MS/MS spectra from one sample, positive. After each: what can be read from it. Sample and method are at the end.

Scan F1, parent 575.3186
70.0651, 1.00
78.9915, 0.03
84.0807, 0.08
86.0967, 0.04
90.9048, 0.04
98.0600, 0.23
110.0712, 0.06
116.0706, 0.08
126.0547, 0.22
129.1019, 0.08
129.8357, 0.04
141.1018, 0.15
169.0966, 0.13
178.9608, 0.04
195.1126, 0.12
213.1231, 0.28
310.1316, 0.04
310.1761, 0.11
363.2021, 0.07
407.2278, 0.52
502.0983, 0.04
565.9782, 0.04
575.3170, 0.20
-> [M+H]+ of C28H42N6O7; a weak lead is CC(NC(=O)C1CCCN1)C(=O)N1CCCC1C(=O)N1CCCC1C(=O)N1CCCC1C(=O)N1CCCC1C(=O)O or something close to it. Estimated probability 0.52. Retention 3.3 min.
Assigned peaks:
70.0651 C4H8N+
84.0807 C5H10N+
98.0600 C5H8NO+
110.0712 C5H8N3+
116.0706 C5H10NO2+
126.0547 C6H8NO2+
141.1018 C7H13N2O+
169.0966 C8H13N2O2+
195.1126 C10H15N2O2+
213.1231 C10H17N2O3+
310.1761 C15H24N3O4+
363.2021 C18H27N4O4+
407.2278 C20H31N4O5+
575.3170 C28H43N6O7+ (precursor)
Chance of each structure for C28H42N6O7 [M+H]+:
CC(NC(=O)C1CCCN1)C(=O)N1CCCC1C(=O)N1CCCC1C(=O)N1CCCC1C(=O)N1CCCC1C(=O)O 52%
CC(N)C(=O)N1CCCC1C(=O)N1CCCC1C(=O)N1CCCC1C(=O)N1CCCC1C(=O)N1CCCC1C(=O)O (in silico) 4%
something else 44%

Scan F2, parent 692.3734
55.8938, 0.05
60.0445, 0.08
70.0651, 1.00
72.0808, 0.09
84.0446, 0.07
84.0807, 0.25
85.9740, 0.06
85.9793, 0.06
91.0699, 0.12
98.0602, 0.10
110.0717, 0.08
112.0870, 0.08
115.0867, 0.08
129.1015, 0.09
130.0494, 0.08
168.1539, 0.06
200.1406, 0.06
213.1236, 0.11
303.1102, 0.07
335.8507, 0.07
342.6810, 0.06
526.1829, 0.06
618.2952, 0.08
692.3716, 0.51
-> Ion C31H50N9O9+, likely [M+H]+ of C31H49N9O9; structure open. A better scan would help confirm this. Estimated probability 0.85. Retention 3.3 min.
Assigned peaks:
60.0445 C2H6NO+
70.0651 C4H8N+
72.0808 C4H10N+
84.0446 C4H6NO+
84.0807 C5H10N+
98.0602 C5H8NO+
110.0717 C5H8N3+
112.0870 C5H10N3+
115.0867 C5H11N2O+
130.0494 C5H8NO3+
213.1236 C10H17N2O3+
303.1102 C15H11N8+
692.3716 C31H50N9O9+ (precursor)

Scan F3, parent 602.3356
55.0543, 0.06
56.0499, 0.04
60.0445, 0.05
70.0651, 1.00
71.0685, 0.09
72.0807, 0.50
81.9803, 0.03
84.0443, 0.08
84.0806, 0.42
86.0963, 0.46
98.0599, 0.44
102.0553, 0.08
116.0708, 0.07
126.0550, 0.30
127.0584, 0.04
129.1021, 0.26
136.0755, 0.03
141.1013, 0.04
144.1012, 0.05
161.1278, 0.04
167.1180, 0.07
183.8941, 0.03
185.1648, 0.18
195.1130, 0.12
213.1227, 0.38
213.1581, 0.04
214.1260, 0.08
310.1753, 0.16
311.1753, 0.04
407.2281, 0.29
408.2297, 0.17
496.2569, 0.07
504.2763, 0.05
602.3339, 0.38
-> [M+H]+ of C30H44N6O7; a weak lead is O=C(O)C1CCCN1C(=O)C1CCCN1C(=O)C1CCCN1C(=O)C1CCCN1C(=O)C1CCCN1C(=O)C1CCCN1 or something close to it. What was isolated is the M+1 isotope of that ion. Estimated probability 0.64. Retention 3.3 min.

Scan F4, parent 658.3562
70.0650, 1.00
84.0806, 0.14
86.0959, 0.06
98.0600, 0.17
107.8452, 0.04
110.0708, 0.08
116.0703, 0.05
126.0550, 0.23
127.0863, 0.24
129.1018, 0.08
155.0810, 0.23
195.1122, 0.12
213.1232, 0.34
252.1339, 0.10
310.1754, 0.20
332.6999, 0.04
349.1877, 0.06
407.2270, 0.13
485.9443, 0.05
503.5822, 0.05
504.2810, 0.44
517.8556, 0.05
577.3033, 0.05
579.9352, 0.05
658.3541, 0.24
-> Ion C32H48N7O8+, likely [M+H]+ of C32H47N7O8; structure open. Class: Polypeptides. Estimated probability 0.88. Retention 3.4 min.
Assigned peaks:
70.0650 C4H8N+
84.0806 C5H10N+
86.0959 C5H12N+
98.0600 C5H8NO+
110.0708 C5H8N3+
116.0703 C5H10NO2+
126.0550 C6H8NO2+
127.0863 C6H11N2O+
155.0810 C7H11N2O2+
195.1122 C10H15N2O2+
213.1232 C10H17N2O3+
252.1339 C12H18N3O3+
310.1754 C15H24N3O4+
504.2810 C25H38N5O6+
658.3541 C32H48N7O8+ (precursor)
Chance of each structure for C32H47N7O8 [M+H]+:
NCC(=O)N1CCCC1C(=O)N1CCCC1C(=O)N1CCCC1C(=O)N1CCCC1C(=O)N1CCCC1C(=O)N1CCCC1C(=O)O (in silico) 20%
something else 80%

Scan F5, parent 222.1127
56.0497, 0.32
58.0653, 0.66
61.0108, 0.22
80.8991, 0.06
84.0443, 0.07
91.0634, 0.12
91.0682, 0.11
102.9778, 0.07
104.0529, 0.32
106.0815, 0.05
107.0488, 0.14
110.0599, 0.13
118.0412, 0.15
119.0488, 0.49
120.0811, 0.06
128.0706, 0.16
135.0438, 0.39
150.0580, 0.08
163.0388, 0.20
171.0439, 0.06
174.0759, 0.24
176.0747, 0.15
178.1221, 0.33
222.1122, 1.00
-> Best ion formula, uncertain: C12H16NO3+. Estimated probability 0.56. Retention 3.4 min.
Assigned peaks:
56.0497 C3H6N+
58.0653 C3H8N+
84.0443 C4H6NO+
107.0488 C7H7O+
110.0599 C6H8NO+
118.0412 C8H6O+•
119.0488 C8H7O+
128.0706 C6H10NO2+ (loss of C6H6O)
135.0438 C8H7O2+ (loss of C4H9NO)
163.0388 C9H7O3+ (loss of C3H9N)
178.1221 C11H16NO+ (loss of CO2)
222.1122 C12H16NO3+ (precursor)

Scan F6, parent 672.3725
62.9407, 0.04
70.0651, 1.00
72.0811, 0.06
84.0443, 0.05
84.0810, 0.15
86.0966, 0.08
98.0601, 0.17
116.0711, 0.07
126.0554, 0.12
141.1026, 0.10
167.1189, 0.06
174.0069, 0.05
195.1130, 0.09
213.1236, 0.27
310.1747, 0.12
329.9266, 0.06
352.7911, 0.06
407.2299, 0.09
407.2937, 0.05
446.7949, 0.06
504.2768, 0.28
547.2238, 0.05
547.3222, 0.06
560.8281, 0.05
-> Best ion formula, uncertain: C33H50N7O8+. Estimated probability 0.52. Retention 3.4 min.
Assigned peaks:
70.0651 C4H8N+
72.0811 C4H10N+
84.0443 C4H6NO+
84.0810 C5H10N+
86.0966 C5H12N+
98.0601 C5H8NO+
116.0711 C5H10NO2+
126.0554 C6H8NO2+
141.1026 C7H13N2O+
195.1130 C10H15N2O2+
213.1236 C10H17N2O3+
407.2937 C28H39O2+
504.2768 C20H38N7O8+
547.3222 C27H43N6O6+
Chance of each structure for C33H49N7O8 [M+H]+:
CC(NC(=O)C1CCCN1)C(=O)N1CCCC1C(=O)N1CCCC1C(=O)N1CCCC1C(=O)N1CCCC1C(=O)N1CCCC1C(=O)O 27%
CC(N)C(=O)N1CCCC1C(=O)N1CCCC1C(=O)N1CCCC1C(=O)N1CCCC1C(=O)N1CCCC1C(=O)N1CCCC1C(=O)O 12%
something else 61%

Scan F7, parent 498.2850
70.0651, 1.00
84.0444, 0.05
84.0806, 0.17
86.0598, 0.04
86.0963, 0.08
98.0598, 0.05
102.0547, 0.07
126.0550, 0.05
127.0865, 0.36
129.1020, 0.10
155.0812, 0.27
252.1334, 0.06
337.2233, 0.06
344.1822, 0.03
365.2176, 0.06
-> Fragments with one fitting formula: 155.0812 C7H11N2O2+, 127.0865 C6H11N2O+, 126.0550 C6H8NO2+, 102.0547 C4H8NO2+, 98.0598 C5H8NO+, 86.0963 C5H12N+, 84.0806 C5H10N+, 84.0444 C4H6NO+, 70.0651 C4H8N+. Retention 3.5 min.

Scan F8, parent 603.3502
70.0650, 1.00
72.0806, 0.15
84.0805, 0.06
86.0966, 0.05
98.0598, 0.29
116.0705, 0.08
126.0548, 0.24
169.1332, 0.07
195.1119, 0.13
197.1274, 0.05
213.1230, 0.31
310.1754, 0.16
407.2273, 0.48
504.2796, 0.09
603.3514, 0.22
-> Likely CC(C)C(N)C(=O)N1CCCC1C(=O)N1CCCC1C(=O)N1CCCC1C(=O)N1CCCC1C(=O)N1CCCC1C(=O)O or a close isomer (C30H46N6O7, [M+H]+). Estimated probability 0.77. Retention 3.5 min.
Assigned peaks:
70.0650 C4H8N+
72.0806 C4H10N+
84.0805 C5H10N+
86.0966 C5H12N+
98.0598 C5H8NO+
116.0705 C5H10NO2+
126.0548 C6H8NO2+
169.1332 C9H17N2O+
195.1119 C10H15N2O2+
197.1274 C10H17N2O2+
213.1230 C10H17N2O3+
310.1754 C15H24N3O4+
407.2273 C20H31N4O5+
504.2796 C25H38N5O6+ (loss of C5H9NO)
603.3514 C30H47N6O7+ (precursor)
Chance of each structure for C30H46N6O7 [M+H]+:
CC(C)C(N)C(=O)N1CCCC1C(=O)N1CCCC1C(=O)N1CCCC1C(=O)N1CCCC1C(=O)N1CCCC1C(=O)O 77%
something else 23%

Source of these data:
Organism or sample type: Mus musculus
MS platform: Q Exactive
Preparation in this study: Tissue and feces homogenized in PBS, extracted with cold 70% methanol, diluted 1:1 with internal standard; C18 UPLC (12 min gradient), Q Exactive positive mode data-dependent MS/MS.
Extract: 70% methanol
Material: liver
Dataset: BAAT knockout mouse metabolome
Accession: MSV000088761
